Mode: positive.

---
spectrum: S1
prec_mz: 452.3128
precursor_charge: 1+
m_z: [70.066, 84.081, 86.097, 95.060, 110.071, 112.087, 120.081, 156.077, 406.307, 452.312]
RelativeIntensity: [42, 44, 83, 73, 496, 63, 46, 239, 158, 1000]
ion: ["C4H8N+", "C5H10N+", "C5H12N+", "C5H7N2+", "C5H8N3+", "C5H10N3+", null, "C6H10N3O2+", "C23H40N3O3+", "C24H42N3O5+ (precursor)"]
Result: Likely formula C24H41N3O5 ([M+H]+, ion C24H42N3O5+). A better scan would help confirm this. Confidence 0.73. Observed at 3.5 min.
Ranked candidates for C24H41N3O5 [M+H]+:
  O=C(O)CCCCCCCCCCCCCCCCC(=O)NC(Cc1cnc[nH]1)C(=O)O (in silico) 16%
  not listed 84%

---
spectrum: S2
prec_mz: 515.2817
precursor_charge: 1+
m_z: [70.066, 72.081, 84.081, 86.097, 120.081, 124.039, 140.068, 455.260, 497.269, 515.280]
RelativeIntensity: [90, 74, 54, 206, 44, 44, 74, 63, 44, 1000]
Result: Precursor loses C2H4O2 to 455.260. By mass alone: 86.097 C5H12N+, 84.081 C5H10N+, 72.081 C4H10N+, 70.066 C4H8N+. Commonly read as 86.097 (leucine or isoleucine immonium), 84.081 (lysine or pipecolate immonium), 70.066 (proline immonium), though other structures fit. No formula scored well. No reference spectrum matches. Observed at 3.5 min.

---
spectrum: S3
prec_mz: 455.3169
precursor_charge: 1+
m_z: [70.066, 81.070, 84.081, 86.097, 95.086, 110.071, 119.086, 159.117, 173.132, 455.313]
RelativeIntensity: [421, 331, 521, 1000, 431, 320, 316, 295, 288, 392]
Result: By mass alone: 173.132 C13H17+, 159.117 C12H15+, 119.086 C9H11+, 95.086 C7H11+, 86.097 C5H12N+, 84.081 C5H10N+, 81.070 C6H9+, 70.066 C4H8N+. Commonly read as 86.097 (leucine or isoleucine immonium), 84.081 (lysine or pipecolate immonium), 70.066 (proline immonium), though other structures fit. Candidate ion formulas, none certain: C30H39N4+ (95% of fragment height). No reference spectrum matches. Observed at 3.5 min.

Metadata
Sample origin: Mus musculus
Acquired on: Q Exactive
Study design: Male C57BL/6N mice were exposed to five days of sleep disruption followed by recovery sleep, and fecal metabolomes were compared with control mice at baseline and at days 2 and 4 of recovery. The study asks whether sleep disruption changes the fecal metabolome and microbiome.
This injection: strain: C57BL/6N; method: C18 UHPLC, Q Exactive, positive mode; material: feces
Study: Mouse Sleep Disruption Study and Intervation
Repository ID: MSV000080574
